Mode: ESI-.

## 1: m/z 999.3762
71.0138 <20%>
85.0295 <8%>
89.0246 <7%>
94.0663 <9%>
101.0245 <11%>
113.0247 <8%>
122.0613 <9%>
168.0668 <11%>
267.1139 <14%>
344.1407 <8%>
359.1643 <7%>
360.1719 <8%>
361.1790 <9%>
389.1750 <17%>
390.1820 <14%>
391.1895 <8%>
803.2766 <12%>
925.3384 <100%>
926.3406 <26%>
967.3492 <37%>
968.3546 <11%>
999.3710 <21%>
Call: Mass differences fit CH4O to 967.3492. By mass alone: 122.0613 C7H8NO-, 113.0247 C5H5O3-, 101.0245 C4H5O3-, 94.0663 C6H8N-, 89.0246 C3H5O3-, 85.0295 C4H5O2-, 71.0138 C3H3O2-. Energy setting: 27.5.

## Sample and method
Source given for the study: Carica papaya
Instrument: Q Exactive
Dataset: Reference metabolome of Carica papaya, several tissues, redundant spectra removed
